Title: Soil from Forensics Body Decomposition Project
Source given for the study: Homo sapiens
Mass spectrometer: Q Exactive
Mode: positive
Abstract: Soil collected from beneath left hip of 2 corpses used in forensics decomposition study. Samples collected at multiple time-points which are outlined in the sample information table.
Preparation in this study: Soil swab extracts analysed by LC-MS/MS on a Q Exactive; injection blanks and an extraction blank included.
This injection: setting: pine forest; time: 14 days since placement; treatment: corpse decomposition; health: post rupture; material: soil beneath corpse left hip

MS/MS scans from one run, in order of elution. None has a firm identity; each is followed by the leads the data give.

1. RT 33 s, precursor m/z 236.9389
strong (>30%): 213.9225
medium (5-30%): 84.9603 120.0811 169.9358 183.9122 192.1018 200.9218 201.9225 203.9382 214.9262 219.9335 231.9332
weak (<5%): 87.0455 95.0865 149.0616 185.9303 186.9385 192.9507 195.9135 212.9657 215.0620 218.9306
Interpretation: Likely inorganic or metal-containing ion. (p = 0.80)

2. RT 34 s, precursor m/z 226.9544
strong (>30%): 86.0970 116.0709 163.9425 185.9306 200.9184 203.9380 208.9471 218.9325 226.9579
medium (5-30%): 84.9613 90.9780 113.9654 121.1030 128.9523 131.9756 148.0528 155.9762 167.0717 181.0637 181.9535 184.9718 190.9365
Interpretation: Likely inorganic or metal-containing ion. (p = 0.80)

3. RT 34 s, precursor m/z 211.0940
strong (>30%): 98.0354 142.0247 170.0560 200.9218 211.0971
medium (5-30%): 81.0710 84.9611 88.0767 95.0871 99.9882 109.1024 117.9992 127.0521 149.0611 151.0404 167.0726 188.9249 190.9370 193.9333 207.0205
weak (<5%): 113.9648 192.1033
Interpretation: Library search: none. Formula: undetermined. Low-mass fragments fit 109.1024 C8H13+, 81.0710 C6H9+.

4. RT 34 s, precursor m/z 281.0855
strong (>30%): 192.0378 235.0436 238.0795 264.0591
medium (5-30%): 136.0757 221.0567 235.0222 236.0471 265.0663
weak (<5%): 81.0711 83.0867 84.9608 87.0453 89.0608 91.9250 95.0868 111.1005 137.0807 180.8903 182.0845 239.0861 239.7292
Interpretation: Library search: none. Tentative formulas, best first: C9H14N4NaO5+, score 0.57; C13H15FN2O2P+, score 0.11. Top candidate: [M+Na]+ of C9H14N4O5. Under C9H14N4NaO5+: fragment formulas: 264.0591 C9H11N3NaO5+, 238.0795 C8H13N3NaO4+, 235.0436 C7H8N4NaO4+, 192.0378 C6H7N3NaO3+, 136.0757 C8H10NO+. Neutral losses: NH3 to 264.0591, HNCO to 238.0795, C2H6O to 235.0436.

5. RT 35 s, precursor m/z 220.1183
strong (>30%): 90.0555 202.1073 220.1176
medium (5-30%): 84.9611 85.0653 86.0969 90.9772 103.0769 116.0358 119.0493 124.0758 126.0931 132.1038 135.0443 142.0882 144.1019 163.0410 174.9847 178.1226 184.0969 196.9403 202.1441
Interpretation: [M+H]+ of C9H17NO5, probably pantothenic acid, CC(C)(CO)C(O)C(=O)NCCC(=O)O. Likely class: Organooxygen compounds. (p = 0.86).
Candidates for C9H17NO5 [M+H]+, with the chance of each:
- pantothenic acid, CC(C)(CO)C(O)C(=O)NCCC(=O)O (0.86)
- none of these (0.14)
Peak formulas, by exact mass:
- 85.0653 C5H9O+
- 86.0969 C5H12N+
- 90.0555 C3H8NO2+
- 119.0493 C8H7O+
- 124.0758 C7H10NO+ (C2H8O4 lost)
- 135.0443 C8H7O2+ (CH11NO3 lost)
- 144.1019 C7H14NO2+ (C2H4O3 lost)
- 184.0969 C9H14NO3+ (2 H2O lost)
- 202.1073 C9H16NO4+ (H2O lost)
- 220.1176 precursor

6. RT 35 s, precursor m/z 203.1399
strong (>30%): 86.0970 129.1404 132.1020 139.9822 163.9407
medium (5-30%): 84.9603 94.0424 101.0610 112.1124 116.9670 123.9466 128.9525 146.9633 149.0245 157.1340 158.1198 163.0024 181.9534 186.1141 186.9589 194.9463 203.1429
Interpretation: Likely formula C9H18N2O3 ([M+H]+, ion C9H19N2O3+).

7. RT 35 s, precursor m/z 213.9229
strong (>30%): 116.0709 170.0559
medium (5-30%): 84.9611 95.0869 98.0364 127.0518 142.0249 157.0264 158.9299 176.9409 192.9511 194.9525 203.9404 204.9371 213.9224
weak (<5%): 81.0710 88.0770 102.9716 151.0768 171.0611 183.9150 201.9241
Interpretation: Likely inorganic or metal-containing ion. A better scan would help confirm this. (p = 0.78)

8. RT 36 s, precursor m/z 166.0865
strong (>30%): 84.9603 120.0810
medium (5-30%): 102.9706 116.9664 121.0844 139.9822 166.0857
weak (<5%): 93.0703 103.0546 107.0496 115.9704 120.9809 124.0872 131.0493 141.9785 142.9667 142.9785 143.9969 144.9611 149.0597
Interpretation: [M+H]+ of C9H11NO2, probably Phenylalanine, NC(Cc1ccccc1)C(=O)O. (p = 0.82).
Candidates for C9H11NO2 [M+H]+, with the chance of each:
- Phenylalanine, NC(Cc1ccccc1)C(=O)O (0.82)
- none of these (0.18)
Peak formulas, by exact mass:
- 120.0810 C8H10N+ phenylalanine immonium
- 166.0857 precursor

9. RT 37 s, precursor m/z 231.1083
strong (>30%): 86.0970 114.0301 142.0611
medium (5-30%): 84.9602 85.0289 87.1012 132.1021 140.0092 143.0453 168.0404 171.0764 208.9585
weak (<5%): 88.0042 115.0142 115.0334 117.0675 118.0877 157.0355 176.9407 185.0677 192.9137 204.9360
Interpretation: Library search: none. Tentative formulas, best first: C8H15N4O4+, score 0.19. Low-mass fragments fit 171.0764 C7H11N2O3+, 143.0453 C5H7N2O3+, 142.0611 C5H8N3O2+.

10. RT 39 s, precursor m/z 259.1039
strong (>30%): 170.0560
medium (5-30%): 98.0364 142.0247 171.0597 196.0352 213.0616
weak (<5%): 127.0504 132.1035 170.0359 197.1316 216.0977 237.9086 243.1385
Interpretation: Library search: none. Tentative formulas, best first: C9H15N4O5+, score 0.51. Top candidate: [M+H]+ of C9H14N4O5. Under C9H15N4O5+: peaks explained: 216.0977 C8H14N3O4+, 213.0616 C7H9N4O4+, 196.0352 C7H6N3O4+, 170.0560 C6H8N3O3+, 142.0247 C4H4N3O3+, 127.0504 C5H7N2O2+.

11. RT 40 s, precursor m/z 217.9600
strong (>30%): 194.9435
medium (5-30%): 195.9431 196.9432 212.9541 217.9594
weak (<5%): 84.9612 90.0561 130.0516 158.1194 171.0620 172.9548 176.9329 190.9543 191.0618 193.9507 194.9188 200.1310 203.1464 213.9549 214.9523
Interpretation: Likely inorganic or metal-containing ion. (p = 0.80)

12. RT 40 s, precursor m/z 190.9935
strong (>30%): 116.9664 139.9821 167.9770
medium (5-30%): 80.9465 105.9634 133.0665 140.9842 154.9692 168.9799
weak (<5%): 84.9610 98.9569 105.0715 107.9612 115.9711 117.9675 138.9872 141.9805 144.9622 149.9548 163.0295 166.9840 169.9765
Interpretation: Likely inorganic or metal-containing ion. (p = 0.80)

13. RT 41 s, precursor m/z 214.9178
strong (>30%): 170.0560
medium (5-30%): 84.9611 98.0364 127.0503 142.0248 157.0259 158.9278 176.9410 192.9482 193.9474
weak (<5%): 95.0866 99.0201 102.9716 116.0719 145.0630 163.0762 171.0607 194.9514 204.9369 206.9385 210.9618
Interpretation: Likely inorganic or metal-containing ion. A better scan would help confirm this. (p = 0.78)

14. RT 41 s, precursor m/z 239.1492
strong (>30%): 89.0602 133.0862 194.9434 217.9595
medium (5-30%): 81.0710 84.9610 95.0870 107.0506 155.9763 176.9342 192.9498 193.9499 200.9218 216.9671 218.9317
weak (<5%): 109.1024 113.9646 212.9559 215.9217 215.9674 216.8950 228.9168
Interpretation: The ion is C10H23O6+. Some main peaks are unassigned, so the spectrum may be mixed.

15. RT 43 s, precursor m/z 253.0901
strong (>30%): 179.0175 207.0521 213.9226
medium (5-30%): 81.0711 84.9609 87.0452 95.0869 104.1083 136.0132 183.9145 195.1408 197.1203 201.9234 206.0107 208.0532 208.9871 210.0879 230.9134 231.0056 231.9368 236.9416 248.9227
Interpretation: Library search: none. Formula: undetermined. Low-mass fragments fit 87.0452 C4H7O2+.

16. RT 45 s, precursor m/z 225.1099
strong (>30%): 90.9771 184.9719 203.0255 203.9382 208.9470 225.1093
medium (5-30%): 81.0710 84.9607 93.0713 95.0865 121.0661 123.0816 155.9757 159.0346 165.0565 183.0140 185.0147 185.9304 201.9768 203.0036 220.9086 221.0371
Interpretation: Likely formula C10H18O4 ([M+Na]+, ion C10H18NaO4+). Some main peaks are unassigned, so the spectrum may be mixed.

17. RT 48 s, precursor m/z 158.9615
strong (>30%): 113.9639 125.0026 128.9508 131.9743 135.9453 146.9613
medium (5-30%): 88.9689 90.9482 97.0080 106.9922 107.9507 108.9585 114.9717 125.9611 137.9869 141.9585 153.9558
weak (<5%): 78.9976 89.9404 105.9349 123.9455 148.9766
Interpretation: Likely inorganic or metal-containing ion. (p = 0.80)

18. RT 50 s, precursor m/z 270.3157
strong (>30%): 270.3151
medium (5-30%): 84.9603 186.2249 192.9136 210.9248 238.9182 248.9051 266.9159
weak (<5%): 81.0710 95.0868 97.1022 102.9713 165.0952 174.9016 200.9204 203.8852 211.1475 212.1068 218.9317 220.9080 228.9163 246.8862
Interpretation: Best ion formula, uncertain: C18H40N+. The call may need more than this one scan.

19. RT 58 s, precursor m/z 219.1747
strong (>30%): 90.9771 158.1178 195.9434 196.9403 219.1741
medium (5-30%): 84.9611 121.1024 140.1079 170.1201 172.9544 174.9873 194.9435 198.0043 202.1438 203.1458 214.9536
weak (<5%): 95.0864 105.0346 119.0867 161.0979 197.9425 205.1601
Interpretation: Best ion formula, uncertain: C15H23O+. The call may need more than this one scan. Some main peaks are unassigned, so the spectrum may be mixed.

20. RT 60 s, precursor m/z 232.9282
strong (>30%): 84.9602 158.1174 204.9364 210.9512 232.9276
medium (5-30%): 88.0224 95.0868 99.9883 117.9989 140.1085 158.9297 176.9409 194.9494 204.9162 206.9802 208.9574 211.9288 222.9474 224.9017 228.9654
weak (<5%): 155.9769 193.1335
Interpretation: Likely inorganic or metal-containing ion. (p = 0.80)

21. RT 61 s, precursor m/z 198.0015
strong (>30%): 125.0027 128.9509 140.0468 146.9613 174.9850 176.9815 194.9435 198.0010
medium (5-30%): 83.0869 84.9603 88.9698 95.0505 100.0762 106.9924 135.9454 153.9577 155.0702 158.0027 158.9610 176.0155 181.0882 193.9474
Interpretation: Reads as calcium adduct ion (CaC7H10O2S+). (p = 0.71)

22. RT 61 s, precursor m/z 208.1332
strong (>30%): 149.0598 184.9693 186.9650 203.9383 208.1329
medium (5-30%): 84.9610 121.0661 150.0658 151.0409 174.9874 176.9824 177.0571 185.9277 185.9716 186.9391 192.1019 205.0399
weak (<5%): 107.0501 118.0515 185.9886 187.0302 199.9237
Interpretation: Best ion formula, uncertain: C12H18NO2+. Some main peaks are unassigned, so the spectrum may be mixed.
